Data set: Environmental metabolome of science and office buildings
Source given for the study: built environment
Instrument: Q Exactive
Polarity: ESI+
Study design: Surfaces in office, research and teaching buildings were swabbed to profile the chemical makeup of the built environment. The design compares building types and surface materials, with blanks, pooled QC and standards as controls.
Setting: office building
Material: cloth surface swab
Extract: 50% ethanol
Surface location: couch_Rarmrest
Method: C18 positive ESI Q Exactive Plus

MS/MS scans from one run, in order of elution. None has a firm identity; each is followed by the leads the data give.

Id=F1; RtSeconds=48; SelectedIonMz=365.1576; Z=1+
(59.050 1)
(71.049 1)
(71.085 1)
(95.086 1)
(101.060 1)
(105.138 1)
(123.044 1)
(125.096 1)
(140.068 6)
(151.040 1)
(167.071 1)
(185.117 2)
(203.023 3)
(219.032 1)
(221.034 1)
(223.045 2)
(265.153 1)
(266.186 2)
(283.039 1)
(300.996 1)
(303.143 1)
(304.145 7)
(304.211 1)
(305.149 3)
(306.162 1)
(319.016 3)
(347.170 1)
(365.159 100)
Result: Composition C14H30KO8+; not identified further. This ion alone may not settle the call.

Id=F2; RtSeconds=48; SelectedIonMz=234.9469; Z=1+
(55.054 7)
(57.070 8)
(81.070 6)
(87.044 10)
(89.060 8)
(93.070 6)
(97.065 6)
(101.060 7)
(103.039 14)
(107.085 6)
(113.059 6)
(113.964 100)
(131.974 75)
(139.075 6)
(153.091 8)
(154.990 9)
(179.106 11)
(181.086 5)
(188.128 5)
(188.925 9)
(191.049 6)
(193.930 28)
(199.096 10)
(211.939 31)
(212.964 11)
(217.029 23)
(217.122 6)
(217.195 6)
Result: Likely inorganic or metal-containing ion. This scan alone may not settle the call. Estimated probability 0.78.

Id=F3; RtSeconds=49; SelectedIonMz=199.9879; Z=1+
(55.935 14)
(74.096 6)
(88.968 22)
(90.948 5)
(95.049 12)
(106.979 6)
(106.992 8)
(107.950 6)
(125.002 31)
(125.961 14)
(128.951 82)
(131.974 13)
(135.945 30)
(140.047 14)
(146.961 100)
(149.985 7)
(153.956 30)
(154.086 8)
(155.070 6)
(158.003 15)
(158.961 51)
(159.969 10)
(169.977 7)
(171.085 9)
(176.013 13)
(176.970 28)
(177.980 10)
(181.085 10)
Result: Likely iron adduct ion: FeC5H8N2O3+. Estimated probability 0.95.

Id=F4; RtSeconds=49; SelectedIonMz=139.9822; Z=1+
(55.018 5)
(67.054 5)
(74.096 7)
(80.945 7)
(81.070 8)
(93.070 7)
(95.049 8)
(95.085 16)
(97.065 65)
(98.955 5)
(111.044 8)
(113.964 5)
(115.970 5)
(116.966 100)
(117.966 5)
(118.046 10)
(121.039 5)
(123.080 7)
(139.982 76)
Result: No annotation.

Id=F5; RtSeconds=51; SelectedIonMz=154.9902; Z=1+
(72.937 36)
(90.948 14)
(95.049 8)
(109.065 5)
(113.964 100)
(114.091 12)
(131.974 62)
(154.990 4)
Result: Likely inorganic or metal-containing ion. Estimated probability 0.80.

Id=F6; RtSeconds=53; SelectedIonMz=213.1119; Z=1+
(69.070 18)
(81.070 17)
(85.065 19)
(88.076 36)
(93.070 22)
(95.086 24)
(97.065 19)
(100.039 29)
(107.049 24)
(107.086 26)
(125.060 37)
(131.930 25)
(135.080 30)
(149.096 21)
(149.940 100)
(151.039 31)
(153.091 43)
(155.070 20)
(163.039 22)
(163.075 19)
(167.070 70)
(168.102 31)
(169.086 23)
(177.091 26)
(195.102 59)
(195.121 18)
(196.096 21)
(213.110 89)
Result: Precursor loses H2O to 195.102, 2 H2O to 177.091, C2H6O to 167.070, C2H4O2 to 153.091. Small ions: 169.086 C9H13O3+, 153.091 C9H13O2+, 135.080 C9H11O+, 125.060 C7H9O2+, 107.086 C8H11+, 107.049 C7H7O+, 95.086 C7H11+, 88.076 C4H10NO+.

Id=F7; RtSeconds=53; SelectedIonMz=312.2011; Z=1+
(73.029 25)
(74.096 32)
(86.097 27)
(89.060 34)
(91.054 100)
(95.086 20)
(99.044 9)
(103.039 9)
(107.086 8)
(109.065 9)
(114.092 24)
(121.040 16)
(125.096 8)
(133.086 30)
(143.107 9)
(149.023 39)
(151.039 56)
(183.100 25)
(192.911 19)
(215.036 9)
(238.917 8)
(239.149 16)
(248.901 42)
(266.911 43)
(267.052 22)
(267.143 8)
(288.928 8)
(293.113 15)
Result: Small ions: 133.086 C6H13O3+, 114.092 C6H12NO+, 95.086 C7H11+, 91.054 C7H7+, 89.060 C4H9O2+, 86.097 C5H12N+, 74.096 C4H12N+, 73.029 C3H5O2+. Commonly read as 133.086 (polyethylene glycol unit), 91.054 (benzyl or tropylium), 89.060 (polyethylene glycol unit), though other structures fit.

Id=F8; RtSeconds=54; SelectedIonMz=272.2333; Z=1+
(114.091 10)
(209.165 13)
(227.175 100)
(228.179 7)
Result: Precursor loses C2H7N to 227.175. Ranked ion formulas (unconfirmed): C14H30N3O2+ (score 0.80, explains 88%). If right, neutral C14H29N3O2, [M+H]+. Assuming C14H30N3O2+: main product ions: 227.175 C12H23N2O2+, 209.165 C12H21N2O+, 114.091 C6H12NO+.

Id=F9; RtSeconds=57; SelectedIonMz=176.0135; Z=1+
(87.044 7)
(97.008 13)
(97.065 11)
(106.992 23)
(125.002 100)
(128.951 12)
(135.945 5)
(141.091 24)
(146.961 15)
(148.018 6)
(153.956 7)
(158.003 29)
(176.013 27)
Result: Precursor loses H2O to 158.003.

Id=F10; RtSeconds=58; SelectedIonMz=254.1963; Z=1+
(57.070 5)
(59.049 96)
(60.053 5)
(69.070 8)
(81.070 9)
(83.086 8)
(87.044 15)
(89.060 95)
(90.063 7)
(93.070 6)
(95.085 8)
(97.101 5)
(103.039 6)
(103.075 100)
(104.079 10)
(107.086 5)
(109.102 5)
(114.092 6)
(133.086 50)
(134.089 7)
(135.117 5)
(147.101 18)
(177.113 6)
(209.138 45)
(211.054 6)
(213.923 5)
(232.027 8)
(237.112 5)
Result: Precursor loses C2H7N to 209.138. Tentative composition C11H28NO5+. This scan alone may not settle the call. Estimated probability 0.73.

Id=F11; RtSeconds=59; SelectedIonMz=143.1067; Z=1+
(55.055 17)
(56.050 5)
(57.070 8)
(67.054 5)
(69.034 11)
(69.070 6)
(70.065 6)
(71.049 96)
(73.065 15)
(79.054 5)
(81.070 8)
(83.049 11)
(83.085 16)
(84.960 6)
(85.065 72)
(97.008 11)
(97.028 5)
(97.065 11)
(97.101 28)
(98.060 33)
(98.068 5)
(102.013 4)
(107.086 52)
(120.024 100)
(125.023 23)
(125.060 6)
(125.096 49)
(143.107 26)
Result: Precursor loses H2O to 125.096, 2 H2O to 107.086, CH2O2 to 97.101, C2H4O2 to 83.085. Assigned ions: 107.086 C8H11+, 85.065 C5H9O+, 71.049 C4H7O+. Composition C8H15O2+; not identified further. Estimated probability 1.00.

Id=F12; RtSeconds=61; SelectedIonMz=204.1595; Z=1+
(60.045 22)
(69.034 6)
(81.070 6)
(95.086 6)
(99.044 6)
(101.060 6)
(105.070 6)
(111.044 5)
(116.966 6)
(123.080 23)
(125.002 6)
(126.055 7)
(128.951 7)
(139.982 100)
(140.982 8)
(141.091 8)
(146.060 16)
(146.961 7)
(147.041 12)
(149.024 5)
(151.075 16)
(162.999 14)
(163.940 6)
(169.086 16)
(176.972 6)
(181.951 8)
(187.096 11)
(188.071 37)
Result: Tentative composition C10H22NO3+. This scan alone may not settle the call. Some main peaks are unassigned, so the spectrum may be mixed.

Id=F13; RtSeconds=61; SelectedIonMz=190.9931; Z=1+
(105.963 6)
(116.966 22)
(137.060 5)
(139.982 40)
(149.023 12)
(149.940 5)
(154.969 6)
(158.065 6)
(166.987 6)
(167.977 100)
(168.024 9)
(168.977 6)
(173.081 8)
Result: Likely inorganic or metal-containing ion. Estimated probability 0.80.

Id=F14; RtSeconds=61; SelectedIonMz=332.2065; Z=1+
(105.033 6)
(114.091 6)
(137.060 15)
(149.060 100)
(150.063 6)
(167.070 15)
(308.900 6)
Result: Likely formula C16H26O6 ([M+NH4]+, ion C16H30NO6+). This scan alone may not settle the call. Estimated probability 0.72.

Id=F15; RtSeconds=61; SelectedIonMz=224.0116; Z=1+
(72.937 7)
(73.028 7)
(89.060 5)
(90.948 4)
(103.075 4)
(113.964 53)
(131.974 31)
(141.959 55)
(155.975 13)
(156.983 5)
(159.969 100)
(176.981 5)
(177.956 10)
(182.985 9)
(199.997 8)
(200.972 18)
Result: Likely iron adduct ion: FeC7H10N3O2+. Estimated probability 0.86.

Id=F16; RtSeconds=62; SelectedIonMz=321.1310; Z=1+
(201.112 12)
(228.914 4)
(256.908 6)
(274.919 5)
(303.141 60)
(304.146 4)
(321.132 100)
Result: Tentative composition C12H26KO7+. This ion alone may not settle the call.

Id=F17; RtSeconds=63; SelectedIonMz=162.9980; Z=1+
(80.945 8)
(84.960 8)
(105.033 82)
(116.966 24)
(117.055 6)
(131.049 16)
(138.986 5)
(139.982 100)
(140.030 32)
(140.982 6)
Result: Likely inorganic or metal-containing ion. This scan alone may not settle the call. Estimated probability 0.78.

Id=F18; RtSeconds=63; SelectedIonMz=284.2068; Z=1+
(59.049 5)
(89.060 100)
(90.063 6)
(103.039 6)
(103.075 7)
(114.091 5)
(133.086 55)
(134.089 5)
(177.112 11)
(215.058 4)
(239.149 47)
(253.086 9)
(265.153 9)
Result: Precursor loses C2H7N to 239.149. Main product ions: 239.149 C10H23O6+, 133.086 C6H13O3+, 103.075 C5H11O2+, 103.039 C4H7O3+, 89.060 C4H9O2+, 59.049 C3H7O+. Tentatively 3,6,9,12,15-Pentaoxaheptadecan-1-ol, CCOCCOCCOCCOCCOCCO (C12H26O6, [M+NH4]+). Class: Organooxygen compounds. Estimated probability 0.52.
Candidates for C12H26O6 [M+NH4]+, with the chance of each: 3,6,9,12,15-Pentaoxaheptadecan-1-ol, CCOCCOCCOCCOCCOCCO, p=0.52; other, p=0.48

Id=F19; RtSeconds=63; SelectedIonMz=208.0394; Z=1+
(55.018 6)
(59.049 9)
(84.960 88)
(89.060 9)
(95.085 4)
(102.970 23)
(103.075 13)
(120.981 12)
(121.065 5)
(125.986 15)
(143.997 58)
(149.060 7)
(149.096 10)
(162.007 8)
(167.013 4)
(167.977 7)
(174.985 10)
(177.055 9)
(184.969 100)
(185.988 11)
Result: Small ions: 89.060 C4H9O2+, 59.049 C3H7O+, 55.018 C3H3O+.
